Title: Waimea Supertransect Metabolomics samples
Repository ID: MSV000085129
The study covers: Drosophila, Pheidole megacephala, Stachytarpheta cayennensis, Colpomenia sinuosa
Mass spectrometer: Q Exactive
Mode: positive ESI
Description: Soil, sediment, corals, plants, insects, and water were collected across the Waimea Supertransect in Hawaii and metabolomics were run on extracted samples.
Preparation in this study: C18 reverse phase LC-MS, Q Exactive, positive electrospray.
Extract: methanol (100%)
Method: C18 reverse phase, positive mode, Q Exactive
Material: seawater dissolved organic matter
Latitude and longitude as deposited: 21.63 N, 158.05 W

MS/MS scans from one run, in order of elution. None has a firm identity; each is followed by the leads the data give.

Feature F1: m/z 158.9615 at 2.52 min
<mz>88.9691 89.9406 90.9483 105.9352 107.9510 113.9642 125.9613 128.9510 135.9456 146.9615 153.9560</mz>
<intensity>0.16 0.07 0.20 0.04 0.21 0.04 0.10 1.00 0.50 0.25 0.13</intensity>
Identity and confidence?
Likely inorganic or metal-containing ion. Confidence 0.80.

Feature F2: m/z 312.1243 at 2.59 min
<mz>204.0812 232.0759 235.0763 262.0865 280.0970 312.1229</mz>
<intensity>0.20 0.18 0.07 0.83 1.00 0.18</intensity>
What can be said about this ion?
Tentatively COC1c2ccccc2-c2c3c(cc4c2C1NCC4O)OCO3 or a related isomer (C18H17NO4, [M+H]+). Confidence 0.51.
Possible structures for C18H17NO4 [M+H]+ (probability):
  COC1c2ccccc2-c2c3c(cc4c2C1NCC4O)OCO3: 0.40
  other: 0.60
Annotated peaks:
  m/z 204.0812 C15H10N+
  m/z 232.0759 C16H10NO+ loss of C2H8O3
  m/z 235.0763 C16H11O2+ loss of C2H7NO2
  m/z 262.0865 C17H12NO2+ loss of CH6O2
  m/z 280.0970 C17H14NO3+ loss of CH4O
  m/z 312.1229 C18H18NO4+ (precursor)

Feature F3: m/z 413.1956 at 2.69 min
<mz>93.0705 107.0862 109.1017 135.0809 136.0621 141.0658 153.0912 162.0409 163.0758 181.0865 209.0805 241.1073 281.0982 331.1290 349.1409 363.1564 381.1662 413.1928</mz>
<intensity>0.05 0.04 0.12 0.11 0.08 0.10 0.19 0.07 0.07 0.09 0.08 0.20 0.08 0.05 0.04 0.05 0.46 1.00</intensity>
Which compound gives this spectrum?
Fragments with one fitting formula: 141.0658 C6H9N2O2+, 135.0809 C9H11O+, 109.1017 C8H13+, 107.0862 C8H11+, 93.0705 C7H9+.

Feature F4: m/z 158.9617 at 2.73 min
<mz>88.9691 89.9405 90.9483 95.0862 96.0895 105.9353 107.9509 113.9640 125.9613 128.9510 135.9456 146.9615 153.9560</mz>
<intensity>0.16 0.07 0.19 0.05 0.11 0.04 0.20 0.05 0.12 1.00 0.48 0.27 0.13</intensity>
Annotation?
Likely inorganic or metal-containing ion. Confidence 0.80.

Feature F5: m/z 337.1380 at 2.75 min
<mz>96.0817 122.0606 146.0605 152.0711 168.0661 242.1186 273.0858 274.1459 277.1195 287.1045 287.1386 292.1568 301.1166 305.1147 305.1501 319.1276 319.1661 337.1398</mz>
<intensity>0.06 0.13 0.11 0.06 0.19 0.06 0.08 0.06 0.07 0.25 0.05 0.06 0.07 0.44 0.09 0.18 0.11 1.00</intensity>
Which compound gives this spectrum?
Likely formula C16H20N2O6 ([M+H]+, ion C16H21N2O6+). Confidence 0.77.
Annotated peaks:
  m/z 96.0817 C6H10N+
  m/z 122.0606 C7H8NO+
  m/z 146.0605 C9H8NO+
  m/z 152.0711 C8H10NO2+
  m/z 168.0661 C8H10NO3+
  m/z 242.1186 C15H16NO2+ loss of CH5NO4
  m/z 277.1195 C14H17N2O4+ loss of C2H4O2
  m/z 287.1045 C15H15N2O4+ loss of CH6O2
  m/z 305.1147 C15H17N2O5+ loss of CH4O
  m/z 337.1398 C16H21N2O6+ (precursor)

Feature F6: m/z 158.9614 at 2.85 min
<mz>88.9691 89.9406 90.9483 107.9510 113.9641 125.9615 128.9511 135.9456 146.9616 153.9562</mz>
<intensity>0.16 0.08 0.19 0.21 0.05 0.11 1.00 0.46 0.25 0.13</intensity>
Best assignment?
Likely inorganic or metal-containing ion. Confidence 0.80.

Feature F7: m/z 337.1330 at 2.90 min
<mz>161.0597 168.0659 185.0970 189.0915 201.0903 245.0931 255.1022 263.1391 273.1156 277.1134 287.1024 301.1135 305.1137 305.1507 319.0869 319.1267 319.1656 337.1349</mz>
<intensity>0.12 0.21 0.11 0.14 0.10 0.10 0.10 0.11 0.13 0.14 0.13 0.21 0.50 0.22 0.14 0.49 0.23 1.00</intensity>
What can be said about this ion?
Precursor loses 2 H2O to 301.1135, C2H4O2 to 277.1134.

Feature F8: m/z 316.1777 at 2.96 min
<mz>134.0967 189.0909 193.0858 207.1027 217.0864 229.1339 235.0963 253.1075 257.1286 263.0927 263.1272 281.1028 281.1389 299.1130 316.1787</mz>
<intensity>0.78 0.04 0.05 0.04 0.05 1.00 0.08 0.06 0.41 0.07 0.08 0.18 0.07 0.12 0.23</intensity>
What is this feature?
Fragments with one fitting formula: 134.0967 C9H12N+.

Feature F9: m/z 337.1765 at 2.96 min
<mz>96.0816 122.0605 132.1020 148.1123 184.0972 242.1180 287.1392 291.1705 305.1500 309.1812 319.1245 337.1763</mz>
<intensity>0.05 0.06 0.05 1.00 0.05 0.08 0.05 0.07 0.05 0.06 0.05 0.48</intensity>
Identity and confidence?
The ion is C17H25N2O5+. A better scan would help confirm this. Confidence 0.92.
Annotated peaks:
  m/z 96.0816 C6H10N+
  m/z 122.0605 C7H8NO+
  m/z 132.1020 C6H14NO2+
  m/z 148.1123 C10H14N+
  m/z 184.0972 C9H14NO3+
  m/z 242.1180 C15H16NO2+ loss of C2H9NO3
  m/z 287.1392 C16H19N2O3+ loss of CH6O2
  m/z 291.1705 C16H23N2O3+ loss of CH2O2
  m/z 305.1500 C16H21N2O4+ loss of CH4O
  m/z 309.1812 C16H25N2O4+ loss of CO
  m/z 337.1763 C17H25N2O5+ (precursor)

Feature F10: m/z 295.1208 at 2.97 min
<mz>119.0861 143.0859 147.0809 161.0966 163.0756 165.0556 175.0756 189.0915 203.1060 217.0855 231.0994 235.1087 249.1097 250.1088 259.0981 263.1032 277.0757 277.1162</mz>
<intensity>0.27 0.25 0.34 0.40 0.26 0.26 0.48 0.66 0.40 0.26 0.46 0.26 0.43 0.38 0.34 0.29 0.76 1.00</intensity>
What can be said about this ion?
Fragments with one fitting formula: 143.0859 C11H11+, 119.0861 C9H11+.

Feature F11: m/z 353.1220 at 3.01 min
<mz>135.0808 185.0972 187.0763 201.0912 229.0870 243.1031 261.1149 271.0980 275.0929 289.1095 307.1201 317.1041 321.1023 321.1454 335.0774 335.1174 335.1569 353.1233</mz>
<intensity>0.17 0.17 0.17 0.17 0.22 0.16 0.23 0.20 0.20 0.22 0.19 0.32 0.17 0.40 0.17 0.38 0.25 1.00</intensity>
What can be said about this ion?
Tentative composition C17H21O8+. A better scan would help confirm this. Confidence 0.57.
Annotated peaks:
  m/z 135.0808 C9H11O+
  m/z 185.0972 C13H13O+
  m/z 187.0763 C12H11O2+
  m/z 201.0912 C13H13O2+
  m/z 229.0870 C14H13O3+
  m/z 243.1031 C15H15O3+
  m/z 271.0980 C16H15O4+ loss of CH6O4
  m/z 275.0929 C15H15O5+ loss of C2H6O3
  m/z 289.1095 C16H17O5+ loss of CH2O2 + H2O
  m/z 307.1201 C16H19O6+ loss of CH2O2
  m/z 317.1041 C17H17O6+ loss of 2 H2O
  m/z 353.1233 C17H21O8+ (precursor)

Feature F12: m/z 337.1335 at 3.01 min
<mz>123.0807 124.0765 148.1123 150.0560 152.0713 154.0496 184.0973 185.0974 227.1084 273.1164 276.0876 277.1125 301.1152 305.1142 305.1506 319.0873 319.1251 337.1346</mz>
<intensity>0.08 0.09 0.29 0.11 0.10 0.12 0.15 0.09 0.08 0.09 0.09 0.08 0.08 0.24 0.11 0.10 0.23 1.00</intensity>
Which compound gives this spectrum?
Reads as calcium adduct ion (CaC11H27N3O4S+). Confidence 0.64.

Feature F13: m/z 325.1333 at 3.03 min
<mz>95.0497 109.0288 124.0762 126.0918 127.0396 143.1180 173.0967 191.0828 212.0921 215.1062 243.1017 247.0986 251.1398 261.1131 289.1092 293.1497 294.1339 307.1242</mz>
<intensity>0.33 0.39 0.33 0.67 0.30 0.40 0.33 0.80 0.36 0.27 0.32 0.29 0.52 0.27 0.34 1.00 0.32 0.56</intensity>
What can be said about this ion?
Likely metal adduct ion. Confidence 0.57.

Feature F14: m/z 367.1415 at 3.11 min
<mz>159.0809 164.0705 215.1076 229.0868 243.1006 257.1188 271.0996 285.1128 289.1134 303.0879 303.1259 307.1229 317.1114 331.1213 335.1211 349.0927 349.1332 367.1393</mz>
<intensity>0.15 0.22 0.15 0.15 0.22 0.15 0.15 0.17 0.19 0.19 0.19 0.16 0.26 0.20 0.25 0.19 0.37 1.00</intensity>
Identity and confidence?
Tentative composition C18H23O8+.

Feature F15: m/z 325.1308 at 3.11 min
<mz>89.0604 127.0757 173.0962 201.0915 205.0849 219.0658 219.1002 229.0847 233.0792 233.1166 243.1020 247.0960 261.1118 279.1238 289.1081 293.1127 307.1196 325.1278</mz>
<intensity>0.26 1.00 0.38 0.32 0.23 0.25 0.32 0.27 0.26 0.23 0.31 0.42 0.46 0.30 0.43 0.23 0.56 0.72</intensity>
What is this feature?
Formula candidates: C17H17N4O3+ (81% of fragment height). Top candidate: [M+H]+ of C17H16N4O3. Assuming C17H17N4O3+: assigned ions: 307.1196 C17H15N4O2+, 243.1020 C15H15O3+, 201.0915 C13H13O2+, 173.0962 C12H13O+, 127.0757 C7H11O2+.

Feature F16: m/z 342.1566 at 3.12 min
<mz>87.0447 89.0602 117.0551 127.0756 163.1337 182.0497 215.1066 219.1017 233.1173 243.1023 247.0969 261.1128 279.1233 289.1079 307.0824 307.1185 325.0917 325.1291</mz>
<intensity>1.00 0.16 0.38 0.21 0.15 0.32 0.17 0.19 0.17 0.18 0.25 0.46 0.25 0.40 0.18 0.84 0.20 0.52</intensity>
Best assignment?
Reads as calcium adduct ion (CaC12H30O8+). Confidence 0.62.

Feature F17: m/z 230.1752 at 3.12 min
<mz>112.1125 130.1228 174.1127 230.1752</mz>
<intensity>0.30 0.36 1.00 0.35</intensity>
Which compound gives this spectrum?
Likely Icaridin, CCC(C)OC(=O)N1CCCCC1CCO (C12H23NO3, [M+H]+). Class: Piperidines. Confidence 0.81.
Possible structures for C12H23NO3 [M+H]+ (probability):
  Icaridin, CCC(C)OC(=O)N1CCCCC1CCO: 0.81
  other: 0.19
Annotated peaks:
  m/z 112.1125 C7H14N+
  m/z 130.1228 C7H16NO+
  m/z 174.1127 C8H16NO3+ loss of C4H8
  m/z 230.1752 C12H24NO3+ (precursor)

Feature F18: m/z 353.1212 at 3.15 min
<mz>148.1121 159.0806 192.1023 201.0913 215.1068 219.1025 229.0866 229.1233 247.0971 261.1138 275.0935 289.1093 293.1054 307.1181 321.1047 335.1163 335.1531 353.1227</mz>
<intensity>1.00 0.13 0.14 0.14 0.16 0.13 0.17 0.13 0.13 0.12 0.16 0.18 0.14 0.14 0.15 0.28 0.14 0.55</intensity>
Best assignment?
Tentative composition C17H21O8+. A better scan would help confirm this. Confidence 0.79.
Annotated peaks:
  m/z 159.0806 C11H11O+
  m/z 201.0913 C13H13O2+
  m/z 215.1068 C14H15O2+
  m/z 219.1025 C13H15O3+
  m/z 229.0866 C14H13O3+
  m/z 229.1233 C15H17O2+
  m/z 247.0971 C14H15O4+
  m/z 261.1138 C15H17O4+ loss of C2H4O4
  m/z 275.0935 C15H15O5+ loss of C2H6O3
  m/z 289.1093 C16H17O5+ loss of CH2O2 + H2O
  m/z 307.1181 C16H19O6+ loss of CH2O2
  m/z 353.1227 C17H21O8+ (precursor)

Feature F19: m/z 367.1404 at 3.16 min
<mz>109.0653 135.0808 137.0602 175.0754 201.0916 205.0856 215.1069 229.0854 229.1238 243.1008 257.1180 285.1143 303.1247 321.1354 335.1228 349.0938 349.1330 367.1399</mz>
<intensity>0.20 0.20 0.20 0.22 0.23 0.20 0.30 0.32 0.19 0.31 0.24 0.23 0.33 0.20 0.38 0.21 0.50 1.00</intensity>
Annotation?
Likely formula C18H22O8 ([M+H]+, ion C18H23O8+). A better scan would help confirm this. Confidence 0.79.
Possible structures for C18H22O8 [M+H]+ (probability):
  CC(O)C1OC(=O)CC2=C1C(O)C1OC(=O)C3(C)C(O)C4OC4C2(C)C13: 0.09
  CC(O)c1oc(=O)cc2c1CC1OC(=O)C3(C)C(O)C(O)C(O)C2(C)C13 (in silico): 0.03
  CC12CCC(O)C3(C)C4=CC(=O)OC(C(O)CO)C45OC5C(OC1=O)C23 (in silico): 0.03
  other: 0.85
Annotated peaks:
  m/z 109.0653 C7H9O+
  m/z 135.0808 C9H11O+
  m/z 137.0602 C8H9O2+
  m/z 175.0754 C11H11O2+
  m/z 201.0916 C13H13O2+
  m/z 215.1069 C14H15O2+
  m/z 229.1238 C15H17O2+
  m/z 257.1180 C16H17O3+
  m/z 285.1143 C17H17O4+ loss of CH6O4
  m/z 303.1247 C17H19O5+ loss of CH2O2 + H2O
  m/z 321.1354 C17H21O6+ loss of CH2O2
  m/z 367.1399 C18H23O8+ (precursor)

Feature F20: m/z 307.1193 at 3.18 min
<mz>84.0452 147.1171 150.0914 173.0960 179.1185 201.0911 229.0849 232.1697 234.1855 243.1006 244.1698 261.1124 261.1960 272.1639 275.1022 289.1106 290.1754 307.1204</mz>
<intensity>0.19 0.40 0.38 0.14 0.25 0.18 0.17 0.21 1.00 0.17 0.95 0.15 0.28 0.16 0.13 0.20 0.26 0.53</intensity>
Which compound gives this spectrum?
Tentative composition C16H19O6+. A better scan would help confirm this.

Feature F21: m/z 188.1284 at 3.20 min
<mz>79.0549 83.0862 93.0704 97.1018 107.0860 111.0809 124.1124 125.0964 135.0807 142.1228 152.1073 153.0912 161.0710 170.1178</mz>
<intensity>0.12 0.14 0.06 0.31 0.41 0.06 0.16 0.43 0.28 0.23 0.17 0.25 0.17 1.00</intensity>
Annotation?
Tentatively 9-amino-9-oxononanoic acid, NC(=O)CCCCCCCC(=O)O (C9H17NO3, [M+H]+). Class: Fatty Acyls. Confidence 0.53.
Possible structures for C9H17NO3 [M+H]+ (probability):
  9-amino-9-oxononanoic acid, NC(=O)CCCCCCCC(=O)O: 0.53
  8-amino-7-oxononanoic acid, CC(N)C(=O)CCCCCC(=O)O: 0.07
  8-amino-2-methyl-8-oxooctanoic acid, CC(CCCCCC(N)=O)C(=O)O: 0.05
  other: 0.35
Annotated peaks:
  m/z 79.0549 C6H7+
  m/z 83.0862 C6H11+
  m/z 93.0704 C7H9+ loss of C2H9NO3
  m/z 97.1018 C7H13+ loss of C2H5NO3
  m/z 107.0860 C8H11+ loss of CH7NO3
  m/z 111.0809 C7H11O+ loss of C2H7NO2
  m/z 124.1124 C8H14N+ loss of CH2O2 + H2O
  m/z 125.0964 C8H13O+ loss of CH5NO2
  m/z 135.0807 C9H11O+ loss of 2 H2O + NH3
  m/z 142.1228 C8H16NO+ loss of CH2O2
  m/z 152.1073 C9H14NO+ loss of 2 H2O
  m/z 153.0912 C9H13O2+ loss of H2O + NH3
  m/z 170.1178 C9H16NO2+ loss of H2O

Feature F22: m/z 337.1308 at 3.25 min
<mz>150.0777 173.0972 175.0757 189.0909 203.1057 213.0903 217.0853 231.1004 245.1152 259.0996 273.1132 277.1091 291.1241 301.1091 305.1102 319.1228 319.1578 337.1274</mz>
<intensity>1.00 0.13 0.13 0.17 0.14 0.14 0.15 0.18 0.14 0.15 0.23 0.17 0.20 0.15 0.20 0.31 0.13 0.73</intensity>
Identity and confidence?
Reads as calcium adduct ion (CaC14H26O5Na+). Confidence 0.58.

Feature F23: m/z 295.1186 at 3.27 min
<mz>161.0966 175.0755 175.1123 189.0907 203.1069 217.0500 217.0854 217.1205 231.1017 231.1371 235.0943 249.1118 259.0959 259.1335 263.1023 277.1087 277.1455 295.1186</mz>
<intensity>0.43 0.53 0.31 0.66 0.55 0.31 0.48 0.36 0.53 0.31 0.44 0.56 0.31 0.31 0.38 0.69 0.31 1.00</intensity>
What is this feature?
Likely formula C15H18O6 ([M+H]+, ion C15H19O6+). A better scan would help confirm this. Confidence 0.72.
Annotated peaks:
  m/z 161.0966 C11H13O+
  m/z 175.0755 C11H11O2+
  m/z 175.1123 C12H15O+
  m/z 203.1069 C13H15O2+ loss of C2H4O4
  m/z 217.0500 C12H9O4+ loss of C3H10O2
  m/z 231.1017 C14H15O3+ loss of CH2O2 + H2O
  m/z 277.1087 C15H17O5+ loss of H2O
  m/z 295.1186 C15H19O6+ (precursor)

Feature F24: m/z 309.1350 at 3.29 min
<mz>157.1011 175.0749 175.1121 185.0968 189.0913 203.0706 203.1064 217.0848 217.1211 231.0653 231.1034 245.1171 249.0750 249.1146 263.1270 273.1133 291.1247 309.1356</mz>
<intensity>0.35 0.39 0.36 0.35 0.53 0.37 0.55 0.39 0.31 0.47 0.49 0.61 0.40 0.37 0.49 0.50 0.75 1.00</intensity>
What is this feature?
Likely formula C16H20O6 ([M+H]+, ion C16H21O6+). Confidence 0.78.
Annotated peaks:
  m/z 157.1011 C12H13+
  m/z 175.1121 C12H15O+
  m/z 185.0968 C13H13O+
  m/z 189.0913 C12H13O2+
  m/z 203.0706 C12H11O3+
  m/z 231.0653 C13H11O4+ loss of C3H10O2
  m/z 231.1034 C14H15O3+ loss of C2H6O3
  m/z 245.1171 C15H17O3+ loss of CH2O2 + H2O
  m/z 273.1133 C16H17O4+ loss of 2 H2O
  m/z 291.1247 C16H19O5+ loss of H2O
  m/z 309.1356 C16H21O6+ (precursor)

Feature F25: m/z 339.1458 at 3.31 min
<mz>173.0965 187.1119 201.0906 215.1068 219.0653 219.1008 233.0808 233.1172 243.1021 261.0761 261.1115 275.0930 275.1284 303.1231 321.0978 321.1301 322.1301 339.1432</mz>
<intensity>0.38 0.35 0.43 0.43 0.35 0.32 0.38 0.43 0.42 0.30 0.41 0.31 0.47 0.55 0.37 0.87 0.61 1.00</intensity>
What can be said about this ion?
Likely metal adduct ion. Confidence 0.54.
